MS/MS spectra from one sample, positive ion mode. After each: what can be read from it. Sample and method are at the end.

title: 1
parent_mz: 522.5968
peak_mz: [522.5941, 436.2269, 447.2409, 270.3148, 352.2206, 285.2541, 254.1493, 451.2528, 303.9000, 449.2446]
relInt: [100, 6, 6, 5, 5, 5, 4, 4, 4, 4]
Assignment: Best ion formula, uncertain: C36H76N+. A better scan would help confirm this. Observed at 9.0 min.

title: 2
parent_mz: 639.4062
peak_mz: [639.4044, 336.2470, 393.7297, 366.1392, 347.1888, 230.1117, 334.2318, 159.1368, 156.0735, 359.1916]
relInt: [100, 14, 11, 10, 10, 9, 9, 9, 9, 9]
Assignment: Best ion formula, uncertain: C33H60NaO10+. Another ion of the same compound would help confirm this. Observed at 6.5 min.

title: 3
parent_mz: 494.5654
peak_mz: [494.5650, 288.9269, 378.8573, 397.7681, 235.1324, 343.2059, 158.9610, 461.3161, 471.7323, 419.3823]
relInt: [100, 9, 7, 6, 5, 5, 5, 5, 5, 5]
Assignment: Best ion formula, uncertain: C34H72N+. A better scan would help confirm this. Observed at 9.1 min.

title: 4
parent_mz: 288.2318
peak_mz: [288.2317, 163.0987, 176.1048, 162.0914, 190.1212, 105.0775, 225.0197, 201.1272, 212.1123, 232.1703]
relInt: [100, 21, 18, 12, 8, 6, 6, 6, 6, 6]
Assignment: Best ion formula, uncertain: C19H30NO+. Observed at 3.5 min.

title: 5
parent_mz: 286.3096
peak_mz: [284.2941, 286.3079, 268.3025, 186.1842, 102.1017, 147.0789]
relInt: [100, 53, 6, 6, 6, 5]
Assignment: Best ion formula, uncertain: C18H40NO+. Observed at 9.1 min.

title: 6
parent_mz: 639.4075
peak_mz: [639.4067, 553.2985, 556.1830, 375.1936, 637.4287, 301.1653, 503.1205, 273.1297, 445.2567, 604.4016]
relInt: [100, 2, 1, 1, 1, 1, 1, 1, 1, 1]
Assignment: Best ion formula, uncertain: C33H60NaO10+. Another ion of the same compound would help confirm this. Observed at 6.7 min.

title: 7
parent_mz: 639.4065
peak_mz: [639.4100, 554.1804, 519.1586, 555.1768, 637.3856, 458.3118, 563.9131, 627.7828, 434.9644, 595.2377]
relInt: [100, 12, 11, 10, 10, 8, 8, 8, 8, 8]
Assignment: Best ion formula, uncertain: C33H60NaO10+. Another ion of the same compound would help confirm this. Observed at 6.6 min.

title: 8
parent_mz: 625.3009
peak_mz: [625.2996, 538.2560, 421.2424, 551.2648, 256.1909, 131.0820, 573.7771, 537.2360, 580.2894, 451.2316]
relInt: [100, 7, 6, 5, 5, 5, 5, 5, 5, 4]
ann: ["C36H41N4O6+ precursor", "C34H36NO5+ (loss of C2H5N3O)", null, "C33H35N4O4+ (loss of C3H6O2)", "C14H26NO3+", "C5H11N2O2+", null, "C33H33N2O5+ (loss of C3H8N2O)", null, null]
Assignment: Ion C36H41N4O6+, likely [M+H]+ of C36H40N4O6; structure open. Class: Tetrapyrroles and derivatives. A better scan would help confirm this. Observed at 6.5 min.

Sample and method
Organism or sample type: Cyanobacteria
Instrument: maXis
Preparation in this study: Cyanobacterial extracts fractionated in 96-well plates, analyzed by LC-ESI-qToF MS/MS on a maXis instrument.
Method: LC-ESI-qToF MS/MS, maXis
Data set: Cyanobacteria
